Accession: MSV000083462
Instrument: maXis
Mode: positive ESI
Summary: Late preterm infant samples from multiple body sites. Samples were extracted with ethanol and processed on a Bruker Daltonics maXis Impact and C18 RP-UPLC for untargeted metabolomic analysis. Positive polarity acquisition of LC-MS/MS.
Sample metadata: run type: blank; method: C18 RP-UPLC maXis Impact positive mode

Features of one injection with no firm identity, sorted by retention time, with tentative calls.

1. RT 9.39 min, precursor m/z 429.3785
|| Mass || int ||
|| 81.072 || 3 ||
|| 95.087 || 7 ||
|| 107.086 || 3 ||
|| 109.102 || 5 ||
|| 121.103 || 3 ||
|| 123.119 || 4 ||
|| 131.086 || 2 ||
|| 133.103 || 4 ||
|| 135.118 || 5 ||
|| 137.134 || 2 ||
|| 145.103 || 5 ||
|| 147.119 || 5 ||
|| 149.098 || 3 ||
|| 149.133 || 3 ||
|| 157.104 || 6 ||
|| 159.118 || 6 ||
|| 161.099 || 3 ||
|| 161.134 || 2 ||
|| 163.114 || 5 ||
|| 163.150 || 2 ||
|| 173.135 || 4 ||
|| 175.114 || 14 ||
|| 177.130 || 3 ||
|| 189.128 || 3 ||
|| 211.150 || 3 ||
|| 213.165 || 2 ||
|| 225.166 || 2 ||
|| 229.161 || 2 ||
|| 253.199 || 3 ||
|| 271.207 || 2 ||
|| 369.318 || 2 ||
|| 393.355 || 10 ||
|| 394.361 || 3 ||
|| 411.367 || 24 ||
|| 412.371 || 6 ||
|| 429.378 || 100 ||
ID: Tentatively CCC(CCC(C)C1CCC2C3C(=O)C=C4CC(O)CCC4(C)C3CCC12C)C(C)C or a related isomer (C29H48O2, [M+H]+). Class: Steroids and steroid derivatives. (p = 0.51).
Candidates for C29H48O2 [M+H]+, with the chance of each: CCC(CCC(C)C1CCC2C3C(=O)C=C4CC(O)CCC4(C)C3CCC12C)C(C)C, p=35%; CCC(CCC(C)C1CCC2C3C(C=O)=C4CC(O)CCC4(C)C3CCC12C)C(C)C, p=7%; Stigmastane-3,6-dione, CCC(CCC(C)C1CCC2C3CC(=O)C4CC(=O)CCC4(C)C3CCC12C)C(C)C, p=5%; something else, p=53%
Assigned peaks: 429.378: C29H49O2+ precursor; 411.367: C29H47O+ (loss of H2O); 393.355: C29H45+ (loss of 2 H2O); 369.318: C26H41O+ (loss of C3H8O); 271.207: C19H27O+; 229.161: C16H21O+; 225.166: C17H21+; 213.165: C16H21+; 211.150: C16H19+; 189.128: C13H17O+; 175.114: C12H15O+; 173.135: C13H17+; 163.150: C12H19+; 161.134: C12H17+; 159.118: C12H15+; 149.133: C11H17+; 149.098: C10H13O+; 147.119: C11H15+; 145.103: C11H13+; 137.134: C10H17+; 135.118: C10H15+; 133.103: C10H13+; 131.086: C10H11+; 121.103: C9H13+; 109.102: C8H13+; 107.086: C8H11+; 95.087: C7H11+; 81.072: C6H9+

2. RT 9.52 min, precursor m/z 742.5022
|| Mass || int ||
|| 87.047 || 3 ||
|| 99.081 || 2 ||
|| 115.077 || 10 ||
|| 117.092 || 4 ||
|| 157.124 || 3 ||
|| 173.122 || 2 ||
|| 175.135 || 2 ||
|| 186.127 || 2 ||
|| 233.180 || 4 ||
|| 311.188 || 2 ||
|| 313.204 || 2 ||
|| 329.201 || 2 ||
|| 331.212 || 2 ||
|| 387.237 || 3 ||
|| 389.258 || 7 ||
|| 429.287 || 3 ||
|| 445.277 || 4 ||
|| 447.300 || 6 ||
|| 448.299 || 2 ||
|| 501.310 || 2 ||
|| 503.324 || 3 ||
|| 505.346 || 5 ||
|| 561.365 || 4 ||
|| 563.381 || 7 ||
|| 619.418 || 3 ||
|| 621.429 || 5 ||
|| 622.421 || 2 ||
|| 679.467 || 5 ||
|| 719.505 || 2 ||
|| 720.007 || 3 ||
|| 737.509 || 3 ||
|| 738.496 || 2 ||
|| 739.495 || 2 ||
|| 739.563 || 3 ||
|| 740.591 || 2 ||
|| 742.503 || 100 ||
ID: Low-mass fragments fit 157.124 C9H17O2+, 115.077 C6H11O2+. Ranked ion formulas (unconfirmed): C40H73NO9P+ 0.30. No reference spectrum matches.

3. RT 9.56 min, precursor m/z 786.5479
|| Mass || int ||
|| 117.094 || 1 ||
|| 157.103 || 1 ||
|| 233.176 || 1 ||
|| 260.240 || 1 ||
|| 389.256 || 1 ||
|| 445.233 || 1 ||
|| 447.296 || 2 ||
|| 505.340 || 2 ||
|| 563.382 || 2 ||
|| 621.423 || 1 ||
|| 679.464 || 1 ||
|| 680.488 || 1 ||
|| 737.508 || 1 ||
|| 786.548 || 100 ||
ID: Tentatively the lipid PC O-36:6 (C44H78NO7P, [M+Na]+). This ion alone may not settle the call. (p = 0.65).
Assigned peaks: 786.548: C44H78NNaO7P+ precursor; 260.240: C18H30N+; 233.176: C12H25O4+; 157.103: C12H13+

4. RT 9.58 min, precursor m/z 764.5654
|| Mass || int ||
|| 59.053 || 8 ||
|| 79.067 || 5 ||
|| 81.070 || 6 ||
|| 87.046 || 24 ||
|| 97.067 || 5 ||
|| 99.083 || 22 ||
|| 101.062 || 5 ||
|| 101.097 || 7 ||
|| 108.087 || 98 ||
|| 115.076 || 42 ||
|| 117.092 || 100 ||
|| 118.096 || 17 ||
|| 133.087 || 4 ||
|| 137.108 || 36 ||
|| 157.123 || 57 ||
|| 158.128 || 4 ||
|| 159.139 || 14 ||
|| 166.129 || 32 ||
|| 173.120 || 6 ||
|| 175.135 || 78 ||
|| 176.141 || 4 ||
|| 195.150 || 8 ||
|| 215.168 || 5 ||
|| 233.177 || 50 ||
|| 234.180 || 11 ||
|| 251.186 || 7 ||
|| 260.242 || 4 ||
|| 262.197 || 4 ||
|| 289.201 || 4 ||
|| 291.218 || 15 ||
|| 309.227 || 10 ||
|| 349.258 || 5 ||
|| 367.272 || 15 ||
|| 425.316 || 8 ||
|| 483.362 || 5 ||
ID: Tentatively the lipid PC O-36:6 (C44H78NO7P, [M+H]+). A better scan would help confirm this. (p = 0.58).
Assigned peaks: 483.362: C28H52O4P+; 425.316: C25H46O3P+; 233.177: C12H25O4+; 175.135: C9H19O3+; 159.139: C9H19O2+; 157.123: C9H17O2+; 117.092: C6H13O2+; 115.076: C6H11O2+; 101.097: C6H13O+; 101.062: C5H9O2+; 87.046: C4H7O2+; 81.070: C6H9+

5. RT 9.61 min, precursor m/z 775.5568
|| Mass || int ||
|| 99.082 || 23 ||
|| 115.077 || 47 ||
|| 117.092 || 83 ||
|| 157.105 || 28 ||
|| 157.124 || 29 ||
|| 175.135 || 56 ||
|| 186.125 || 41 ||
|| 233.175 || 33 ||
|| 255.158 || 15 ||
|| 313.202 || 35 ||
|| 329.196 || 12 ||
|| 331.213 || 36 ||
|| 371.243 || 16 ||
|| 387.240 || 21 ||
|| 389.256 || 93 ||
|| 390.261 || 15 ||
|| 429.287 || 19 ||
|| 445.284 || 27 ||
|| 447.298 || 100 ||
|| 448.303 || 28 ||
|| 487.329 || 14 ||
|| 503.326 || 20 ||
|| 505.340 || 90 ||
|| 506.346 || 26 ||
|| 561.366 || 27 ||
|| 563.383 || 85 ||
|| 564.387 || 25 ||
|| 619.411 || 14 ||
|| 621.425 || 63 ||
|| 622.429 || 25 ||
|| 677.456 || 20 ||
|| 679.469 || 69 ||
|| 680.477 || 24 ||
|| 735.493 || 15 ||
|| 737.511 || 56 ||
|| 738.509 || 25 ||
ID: Low-mass fragments fit 99.082 C6H11O+. No formula scored well. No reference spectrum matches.

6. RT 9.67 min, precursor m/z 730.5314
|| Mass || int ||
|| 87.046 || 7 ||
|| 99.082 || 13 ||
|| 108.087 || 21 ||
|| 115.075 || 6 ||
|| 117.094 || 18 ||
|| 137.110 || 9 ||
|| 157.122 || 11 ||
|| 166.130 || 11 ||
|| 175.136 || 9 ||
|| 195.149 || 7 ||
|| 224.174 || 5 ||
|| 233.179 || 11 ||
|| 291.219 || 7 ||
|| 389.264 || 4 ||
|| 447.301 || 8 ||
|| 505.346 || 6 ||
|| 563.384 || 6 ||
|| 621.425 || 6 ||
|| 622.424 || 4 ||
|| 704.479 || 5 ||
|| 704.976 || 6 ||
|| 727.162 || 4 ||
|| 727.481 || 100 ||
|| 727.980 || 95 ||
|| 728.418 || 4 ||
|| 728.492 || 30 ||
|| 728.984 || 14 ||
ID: Low-mass fragments fit 99.082 C6H11O+, 87.046 C4H7O2+. No formula scored well. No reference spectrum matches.

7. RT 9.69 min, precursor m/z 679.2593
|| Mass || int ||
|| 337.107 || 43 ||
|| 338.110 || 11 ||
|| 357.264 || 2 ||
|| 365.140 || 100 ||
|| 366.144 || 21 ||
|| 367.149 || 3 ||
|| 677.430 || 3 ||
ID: Ranked ion formulas (unconfirmed): C33H43O15+ 0.40. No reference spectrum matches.

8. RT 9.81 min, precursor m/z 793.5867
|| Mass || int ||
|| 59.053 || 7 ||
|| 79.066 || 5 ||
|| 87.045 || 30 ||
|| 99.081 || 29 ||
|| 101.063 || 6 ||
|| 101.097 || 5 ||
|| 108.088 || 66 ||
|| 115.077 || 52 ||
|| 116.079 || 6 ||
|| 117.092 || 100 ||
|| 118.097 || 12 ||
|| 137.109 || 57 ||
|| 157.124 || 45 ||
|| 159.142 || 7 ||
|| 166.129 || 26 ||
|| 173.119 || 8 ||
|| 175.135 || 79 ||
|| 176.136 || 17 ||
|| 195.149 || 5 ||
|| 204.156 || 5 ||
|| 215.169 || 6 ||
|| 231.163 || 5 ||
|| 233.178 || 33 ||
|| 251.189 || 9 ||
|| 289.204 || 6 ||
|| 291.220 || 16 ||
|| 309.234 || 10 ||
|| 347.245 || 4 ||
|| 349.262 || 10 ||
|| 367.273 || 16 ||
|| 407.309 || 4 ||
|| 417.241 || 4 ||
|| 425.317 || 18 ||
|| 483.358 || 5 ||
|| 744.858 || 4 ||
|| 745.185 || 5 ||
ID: Low-mass fragments fit 157.124 C9H17O2+, 137.109 C8H13N2+, 87.045 C4H7O2+. No formula scored well. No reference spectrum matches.

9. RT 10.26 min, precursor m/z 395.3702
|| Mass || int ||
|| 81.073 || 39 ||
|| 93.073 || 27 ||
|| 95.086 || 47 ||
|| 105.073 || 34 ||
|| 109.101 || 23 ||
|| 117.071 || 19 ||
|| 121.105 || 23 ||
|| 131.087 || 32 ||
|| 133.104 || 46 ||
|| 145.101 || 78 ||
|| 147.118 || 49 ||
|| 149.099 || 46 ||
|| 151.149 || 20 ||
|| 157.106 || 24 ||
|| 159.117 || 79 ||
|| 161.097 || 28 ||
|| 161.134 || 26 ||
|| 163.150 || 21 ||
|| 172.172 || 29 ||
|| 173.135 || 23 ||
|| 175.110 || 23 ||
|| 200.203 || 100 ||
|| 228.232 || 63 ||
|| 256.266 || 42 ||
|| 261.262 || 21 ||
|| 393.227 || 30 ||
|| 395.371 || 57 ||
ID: Tentative composition C29H47+. Much of the strong signal is not assigned to this ion.

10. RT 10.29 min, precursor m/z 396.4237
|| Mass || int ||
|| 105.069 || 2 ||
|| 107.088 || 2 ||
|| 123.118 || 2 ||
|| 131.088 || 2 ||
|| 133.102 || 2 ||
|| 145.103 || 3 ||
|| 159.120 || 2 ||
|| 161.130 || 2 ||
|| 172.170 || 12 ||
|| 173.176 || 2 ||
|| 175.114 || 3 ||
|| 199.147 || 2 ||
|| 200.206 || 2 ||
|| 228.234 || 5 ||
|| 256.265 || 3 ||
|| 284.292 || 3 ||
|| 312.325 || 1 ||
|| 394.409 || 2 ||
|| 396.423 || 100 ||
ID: Tentative composition C26H54NO+. A better scan would help confirm this.

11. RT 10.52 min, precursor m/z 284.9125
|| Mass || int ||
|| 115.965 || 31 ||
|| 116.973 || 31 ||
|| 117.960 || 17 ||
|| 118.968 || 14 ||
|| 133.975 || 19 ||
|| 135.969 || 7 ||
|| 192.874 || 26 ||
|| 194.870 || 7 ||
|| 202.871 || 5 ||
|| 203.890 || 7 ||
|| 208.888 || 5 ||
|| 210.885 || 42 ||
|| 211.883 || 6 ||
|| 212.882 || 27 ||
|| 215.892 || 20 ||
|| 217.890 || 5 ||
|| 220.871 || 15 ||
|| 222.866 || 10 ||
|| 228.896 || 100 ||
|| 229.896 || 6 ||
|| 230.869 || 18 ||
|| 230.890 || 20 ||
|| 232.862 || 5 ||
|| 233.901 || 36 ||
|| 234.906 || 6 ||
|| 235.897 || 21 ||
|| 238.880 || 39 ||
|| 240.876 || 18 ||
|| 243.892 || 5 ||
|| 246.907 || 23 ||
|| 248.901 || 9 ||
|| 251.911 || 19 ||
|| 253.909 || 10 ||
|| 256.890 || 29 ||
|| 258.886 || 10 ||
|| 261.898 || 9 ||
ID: Likely inorganic or metal-containing ion. (p = 0.80)

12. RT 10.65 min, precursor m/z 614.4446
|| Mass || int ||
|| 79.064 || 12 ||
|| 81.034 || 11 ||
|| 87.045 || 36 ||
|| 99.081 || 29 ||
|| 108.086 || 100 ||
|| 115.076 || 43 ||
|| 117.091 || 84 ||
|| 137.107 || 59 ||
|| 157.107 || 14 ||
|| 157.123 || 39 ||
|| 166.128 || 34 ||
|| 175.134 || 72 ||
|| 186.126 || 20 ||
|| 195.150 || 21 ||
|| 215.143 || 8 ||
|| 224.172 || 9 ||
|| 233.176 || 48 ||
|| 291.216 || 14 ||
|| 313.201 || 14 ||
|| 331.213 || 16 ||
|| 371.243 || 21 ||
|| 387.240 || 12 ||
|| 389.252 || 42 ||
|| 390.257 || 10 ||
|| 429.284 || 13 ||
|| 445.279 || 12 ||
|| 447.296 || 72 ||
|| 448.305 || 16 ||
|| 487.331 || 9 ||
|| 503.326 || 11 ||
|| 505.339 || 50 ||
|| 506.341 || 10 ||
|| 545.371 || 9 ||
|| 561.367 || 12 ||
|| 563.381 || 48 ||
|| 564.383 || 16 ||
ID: Low-mass fragments fit 87.045 C4H7O2+. No formula scored well. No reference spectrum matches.

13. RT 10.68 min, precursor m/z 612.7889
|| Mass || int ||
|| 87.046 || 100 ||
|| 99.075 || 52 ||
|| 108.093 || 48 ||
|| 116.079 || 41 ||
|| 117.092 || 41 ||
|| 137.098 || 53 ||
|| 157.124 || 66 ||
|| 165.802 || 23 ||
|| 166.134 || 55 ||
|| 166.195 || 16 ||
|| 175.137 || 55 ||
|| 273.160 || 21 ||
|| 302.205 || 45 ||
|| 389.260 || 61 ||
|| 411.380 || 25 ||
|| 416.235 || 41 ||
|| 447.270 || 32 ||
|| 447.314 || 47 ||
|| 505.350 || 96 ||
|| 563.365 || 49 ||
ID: Low-mass fragments fit 157.124 C9H17O2+, 87.046 C4H7O2+. No formula scored well. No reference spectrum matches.

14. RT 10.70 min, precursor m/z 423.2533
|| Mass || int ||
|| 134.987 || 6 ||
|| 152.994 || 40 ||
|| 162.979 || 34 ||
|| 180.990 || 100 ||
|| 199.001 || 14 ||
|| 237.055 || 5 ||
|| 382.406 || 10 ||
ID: Tentatively dibutyl 2-dibutoxyphosphorylbutanedioate, CCCCOC(=O)CC(C(=O)OCCCC)P(=O)(OCCCC)OCCCC (C20H39O7P, [M+H]+). A better scan would help confirm this. (p = 0.55).
Candidates for C20H39O7P [M+H]+, with the chance of each: dibutyl 2-dibutoxyphosphorylbutanedioate, CCCCOC(=O)CC(C(=O)OCCCC)P(=O)(OCCCC)OCCCC, p=55%; something else, p=45%
Assigned peaks: 237.055: C8H14O6P+; 180.990: C4H6O6P+; 162.979: C4H4O5P+; 152.994: C3H6O5P+

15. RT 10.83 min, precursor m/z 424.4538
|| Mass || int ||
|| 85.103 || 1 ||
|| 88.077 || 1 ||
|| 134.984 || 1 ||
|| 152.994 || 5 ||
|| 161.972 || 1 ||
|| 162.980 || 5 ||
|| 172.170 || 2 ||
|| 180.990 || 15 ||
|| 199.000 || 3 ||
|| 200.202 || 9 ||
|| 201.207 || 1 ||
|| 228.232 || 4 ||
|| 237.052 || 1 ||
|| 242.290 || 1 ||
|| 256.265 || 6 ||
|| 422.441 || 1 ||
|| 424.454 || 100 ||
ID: Composition C28H58NO+; not identified further. A better scan would help confirm this.

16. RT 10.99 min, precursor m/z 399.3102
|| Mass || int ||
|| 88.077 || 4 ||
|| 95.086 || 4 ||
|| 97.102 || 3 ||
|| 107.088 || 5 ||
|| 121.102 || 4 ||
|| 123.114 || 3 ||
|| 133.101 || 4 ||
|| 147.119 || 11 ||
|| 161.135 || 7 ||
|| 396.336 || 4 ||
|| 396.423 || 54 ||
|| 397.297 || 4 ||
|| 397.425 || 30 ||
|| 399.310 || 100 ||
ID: Low-mass fragments fit 121.102 C9H13+, 97.102 C7H13+, 88.077 C4H10NO+. No formula scored well. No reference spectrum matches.
